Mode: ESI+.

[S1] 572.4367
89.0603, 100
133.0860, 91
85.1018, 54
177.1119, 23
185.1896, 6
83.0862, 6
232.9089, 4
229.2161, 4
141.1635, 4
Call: Tentatively CCCCCCCCCCOCCOCCOCCOCCOCCOCCOCCOCCOCCO or a related isomer (C28H58O10, [M+NH4]+). Estimated probability 0.52. Eluted at 703 s.
Possible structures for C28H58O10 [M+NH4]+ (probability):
CCCCCCCCCCOCCOCCOCCOCCOCCOCCOCCOCCOCCO, p=0.32
CC(C)CCCCCCCOCCOCCOCCOCCOCCOCCOCCOCCOCCO, p=0.04
none of these, p=0.64
Annotated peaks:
m/z 83.0862 C6H11+
m/z 85.1018 C6H13+
m/z 89.0603 C4H9O2+
m/z 133.0860 C6H13O3+
m/z 141.1635 C10H21+
m/z 177.1119 C8H17O4+
m/z 229.2161 C14H29O2+

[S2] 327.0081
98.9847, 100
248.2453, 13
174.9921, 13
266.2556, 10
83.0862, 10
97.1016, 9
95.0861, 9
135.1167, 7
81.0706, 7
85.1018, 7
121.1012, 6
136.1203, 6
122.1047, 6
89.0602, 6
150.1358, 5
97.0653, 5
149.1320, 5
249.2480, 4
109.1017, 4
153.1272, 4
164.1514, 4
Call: Best ion formula, uncertain: C9H19Cl3O4P+. Eluted at 704 s.

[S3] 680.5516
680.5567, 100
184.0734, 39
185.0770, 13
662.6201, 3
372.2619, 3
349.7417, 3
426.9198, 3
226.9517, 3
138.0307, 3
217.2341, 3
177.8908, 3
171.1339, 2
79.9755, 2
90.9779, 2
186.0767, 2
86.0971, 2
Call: Low-mass fragments fit 138.0307 C5H4N3O2+, 86.0971 C5H12N+. No confident formula. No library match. Eluted at 704 s.

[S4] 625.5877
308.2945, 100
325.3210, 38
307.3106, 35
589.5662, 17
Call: Composition C38H77N2O4+; not identified further. Eluted at 705 s.

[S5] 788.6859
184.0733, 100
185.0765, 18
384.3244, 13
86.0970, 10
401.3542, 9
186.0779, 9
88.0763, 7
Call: Low-mass fragments fit 88.0763 C4H10NO+, 86.0970 C5H12N+. No confident formula. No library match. Eluted at 706 s.

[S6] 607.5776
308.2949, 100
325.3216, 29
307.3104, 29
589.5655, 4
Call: C38H75N2O3+; most likely C38H74N2O3 as [M+H]+. No structure assigned. Estimated probability 0.80. Eluted at 708 s.
Possible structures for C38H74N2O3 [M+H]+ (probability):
CCCCCCCCC=CCCCCCCCC(=O)NCCNC(=O)CCCCCCCCCCC(O)CCCCCC (in silico), p=0.16
none of these, p=0.84
Annotated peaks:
m/z 308.2949 C20H38NO+
m/z 325.3216 C20H41N2O+

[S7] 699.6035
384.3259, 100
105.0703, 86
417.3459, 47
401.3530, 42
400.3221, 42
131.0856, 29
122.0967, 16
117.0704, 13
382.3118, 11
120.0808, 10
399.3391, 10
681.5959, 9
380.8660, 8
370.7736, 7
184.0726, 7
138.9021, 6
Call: Best ion formula, uncertain: C44H79N2O4+. Estimated probability 0.64. Eluted at 710 s.
Possible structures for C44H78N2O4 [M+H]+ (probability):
CCCCCCC(O)CC=CCCCCCCCC(=O)NCc1cccc(CNC(=O)CCCCCCCCCCC(O)CCCCCC)c1 (in silico), p=0.15
none of these, p=0.85
Annotated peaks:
m/z 105.0703 C8H9+
m/z 117.0704 C9H9+
m/z 120.0808 C8H10N+
m/z 122.0967 C8H12N+
m/z 131.0856 C10H11+
m/z 382.3118 C26H40NO+
m/z 399.3391 C26H43N2O+
m/z 400.3221 C26H42NO2+
m/z 401.3530 C26H45N2O+
m/z 681.5959 C44H77N2O3+ (H2O lost)

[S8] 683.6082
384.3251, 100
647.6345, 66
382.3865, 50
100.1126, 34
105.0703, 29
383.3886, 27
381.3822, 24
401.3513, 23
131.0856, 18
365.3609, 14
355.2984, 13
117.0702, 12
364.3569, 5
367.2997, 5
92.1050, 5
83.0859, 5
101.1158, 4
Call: Neutral losses: HCl to 647.6345. Low-mass fragments fit 131.0856 C10H11+, 117.0702 C9H9+, 105.0703 C8H9+, 100.1126 C6H14N+. No confident formula. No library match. Eluted at 715 s.

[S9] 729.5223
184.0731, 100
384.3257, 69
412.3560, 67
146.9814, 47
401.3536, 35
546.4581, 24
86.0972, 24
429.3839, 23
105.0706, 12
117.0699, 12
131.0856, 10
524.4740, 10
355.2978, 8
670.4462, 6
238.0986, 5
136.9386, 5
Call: Best ion formula, uncertain: C38H76NNaO8P+. Likely class: Glycerophospholipids. What was isolated is the M+1 isotope of that ion. Estimated probability 0.84. Eluted at 717 s.

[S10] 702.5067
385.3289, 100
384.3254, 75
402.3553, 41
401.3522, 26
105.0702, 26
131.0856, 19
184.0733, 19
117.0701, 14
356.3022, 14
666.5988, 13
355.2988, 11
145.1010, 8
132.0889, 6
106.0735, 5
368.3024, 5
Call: Low-mass fragments fit 131.0856 C10H11+, 117.0701 C9H9+, 105.0702 C8H9+. No confident formula. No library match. Eluted at 719 s.

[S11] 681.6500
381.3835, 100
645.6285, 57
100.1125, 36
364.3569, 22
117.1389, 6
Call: Composition C42H85N2O4+; not identified further. Eluted at 720 s.

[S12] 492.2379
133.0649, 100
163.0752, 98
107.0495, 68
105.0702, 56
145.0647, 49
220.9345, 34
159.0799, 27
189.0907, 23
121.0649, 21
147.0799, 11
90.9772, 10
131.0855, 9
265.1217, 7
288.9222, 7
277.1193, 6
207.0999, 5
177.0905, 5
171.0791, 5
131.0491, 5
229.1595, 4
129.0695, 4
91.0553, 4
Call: C29H34NO6+; most likely C29H30O6 as [M+NH4]+. No structure assigned. Likely class: Benzene and substituted derivatives. Estimated probability 0.99. Eluted at 721 s.
Possible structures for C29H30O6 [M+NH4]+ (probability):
c1ccc(OCC2CO2)c(Cc2cccc(Cc3ccccc3OCC3CO3)c2OCC2CO2)c1, p=0.09
CC(c1ccc(OCC2CO2)cc1)(c1ccc(OCC2CO2)cc1)c1ccc(OCC2CO2)cc1, p=0.06
c1cc(OCC2CO2)ccc1Cc1ccc(Cc2ccc(OCC3CO3)cc2)c(OCC2CO2)c1, p=0.04
none of these, p=0.81
Annotated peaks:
m/z 91.0553 C7H7+
m/z 105.0702 C8H9+
m/z 107.0495 C7H7O+
m/z 121.0649 C8H9O+
m/z 129.0695 C10H9+
m/z 131.0491 C9H7O+
m/z 131.0855 C10H11+
m/z 133.0649 C9H9O+
m/z 145.0647 C10H9O+
m/z 163.0752 C10H11O2+
m/z 189.0907 C12H13O2+
m/z 229.1595 C16H21O+

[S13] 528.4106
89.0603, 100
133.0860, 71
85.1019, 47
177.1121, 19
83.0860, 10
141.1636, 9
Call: Tentatively CCCCCCCCCCOCCOCCOCCOCCOCCOCCOCCOCCO or a related isomer (C26H54O9, [M+NH4]+). Estimated probability 0.52. Eluted at 724 s.
Possible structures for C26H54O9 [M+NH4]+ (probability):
CCCCCCCCCCOCCOCCOCCOCCOCCOCCOCCOCCO, p=0.47
CC(C)CCCCCCCOCCOCCOCCOCCOCCOCCOCCOCCO, p=0.08
CCCCCC(CCC)COCCOCCOCCOCCOCCOCCOCCOCCO, p=0.04
none of these, p=0.41
Annotated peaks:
m/z 83.0860 C6H11+
m/z 85.1019 C6H13+
m/z 89.0603 C4H9O2+
m/z 133.0860 C6H13O3+
m/z 141.1636 C10H21+
m/z 177.1121 C8H17O4+

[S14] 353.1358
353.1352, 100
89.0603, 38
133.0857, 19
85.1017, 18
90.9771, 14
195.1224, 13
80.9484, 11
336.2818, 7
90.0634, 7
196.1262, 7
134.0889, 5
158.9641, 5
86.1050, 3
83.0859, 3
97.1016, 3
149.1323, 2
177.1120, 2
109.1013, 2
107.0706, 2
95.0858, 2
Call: Low-mass fragments fit 109.1013 C8H13+, 97.1016 C7H13+, 89.0603 C4H9O2+, 85.1017 C6H13+, 83.0859 C6H11+. No confident formula. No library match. Eluted at 724 s.

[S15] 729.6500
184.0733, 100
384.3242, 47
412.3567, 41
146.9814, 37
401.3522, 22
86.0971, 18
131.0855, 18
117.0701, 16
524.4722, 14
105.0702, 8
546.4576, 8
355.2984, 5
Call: Low-mass fragments fit 131.0855 C10H11+, 117.0701 C9H9+, 105.0702 C8H9+, 86.0971 C5H12N+. No confident formula. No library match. Eluted at 725 s.

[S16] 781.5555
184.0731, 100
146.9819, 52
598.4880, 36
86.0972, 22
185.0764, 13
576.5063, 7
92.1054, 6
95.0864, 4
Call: Composition C42H80NNaO8P+; not identified further. Likely class: Glycerophospholipids. What was isolated is the M+1 isotope of that ion. Estimated probability 0.94. Eluted at 730 s.

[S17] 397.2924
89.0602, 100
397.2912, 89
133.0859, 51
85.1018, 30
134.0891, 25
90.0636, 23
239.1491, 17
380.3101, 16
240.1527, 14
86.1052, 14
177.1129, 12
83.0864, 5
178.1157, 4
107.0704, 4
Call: Low-mass fragments fit 89.0602 C4H9O2+, 85.1018 C6H13+. No confident formula. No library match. Eluted at 730 s.

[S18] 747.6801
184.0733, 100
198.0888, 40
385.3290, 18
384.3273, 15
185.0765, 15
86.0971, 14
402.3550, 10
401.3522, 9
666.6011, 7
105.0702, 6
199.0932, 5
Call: Low-mass fragments fit 105.0702 C8H9+, 86.0971 C5H12N+. No confident formula. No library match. Eluted at 736 s.

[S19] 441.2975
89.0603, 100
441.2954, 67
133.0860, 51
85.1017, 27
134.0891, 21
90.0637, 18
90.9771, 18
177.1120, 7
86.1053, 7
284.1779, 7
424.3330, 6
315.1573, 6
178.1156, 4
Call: Low-mass fragments fit 133.0860 C6H13O3+, 89.0603 C4H9O2+, 85.1017 C6H13+. Formula candidates: C21H46O7P+ (44% of fragment height). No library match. Eluted at 736 s.

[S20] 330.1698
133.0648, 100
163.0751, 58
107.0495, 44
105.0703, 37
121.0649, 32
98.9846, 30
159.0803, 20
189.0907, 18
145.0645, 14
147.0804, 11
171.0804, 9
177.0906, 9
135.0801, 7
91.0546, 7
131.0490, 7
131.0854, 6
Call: Tentatively c1cc(OCC2CO2)ccc1Cc1ccc(OCC2CO2)cc1 or a related isomer (C19H20O4, [M+NH4]+). Likely class: Benzene and substituted derivatives. Estimated probability 0.57. Eluted at 737 s.
Possible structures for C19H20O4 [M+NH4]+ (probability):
c1cc(OCC2CO2)ccc1Cc1ccc(OCC2CO2)cc1, p=0.15
c1ccc(OCC2CO2)c(Cc2ccccc2OCC2CO2)c1, p=0.12
c1ccc(OCC2CO2)c(Cc2ccc(OCC3CO3)cc2)c1, p=0.07
none of these, p=0.66
Annotated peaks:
m/z 91.0546 C7H7+
m/z 105.0703 C8H9+
m/z 107.0495 C7H7O+
m/z 121.0649 C8H9O+
m/z 131.0490 C9H7O+
m/z 131.0854 C10H11+
m/z 133.0648 C9H9O+
m/z 135.0801 C9H11O+
m/z 145.0645 C10H9O+
m/z 147.0804 C10H11O+
m/z 159.0803 C11H11O+
m/z 163.0751 C10H11O2+
m/z 171.0804 C12H11O+

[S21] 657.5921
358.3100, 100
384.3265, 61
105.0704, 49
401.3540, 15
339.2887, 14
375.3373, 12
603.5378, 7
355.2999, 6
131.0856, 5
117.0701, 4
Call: Best ion formula, uncertain: C42H77N2O3+. Estimated probability 0.65. Eluted at 738 s.
Annotated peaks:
m/z 105.0704 C8H9+
m/z 117.0701 C9H9+
m/z 131.0856 C10H11+
m/z 355.2999 C25H39O+
m/z 375.3373 C24H43N2O+
m/z 384.3265 C26H42NO+
m/z 401.3540 C26H45N2O+

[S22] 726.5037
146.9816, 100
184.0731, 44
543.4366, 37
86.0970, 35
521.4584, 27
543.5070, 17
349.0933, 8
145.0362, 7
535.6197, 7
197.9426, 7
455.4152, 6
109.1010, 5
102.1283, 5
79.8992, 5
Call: Probably PC 30:1, C38H74NO8P, as [M+Na]+. Estimated probability 0.75. Eluted at 738 s.
Annotated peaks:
m/z 86.0970 C5H12N+
m/z 102.1283 C6H16N+
m/z 109.1010 C8H13+
m/z 146.9816 C2H5NaO4P+
m/z 521.4584 C33H61O4+

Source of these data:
Organism or sample type: Homo sapiens
Instrument: Exactive (Thermo Scientific)
Study design: Human hepatoma HepG2 cells were treated with palmitate to model lipotoxicity and selective insulin resistance. Lipid profiles of untreated and palmitate-treated cells were compared by LC-MS lipidomics.
Treatment: untreated control
Extract: chloroform/methanol
Strain: HepG2
Material: hepatoma cells
Dataset: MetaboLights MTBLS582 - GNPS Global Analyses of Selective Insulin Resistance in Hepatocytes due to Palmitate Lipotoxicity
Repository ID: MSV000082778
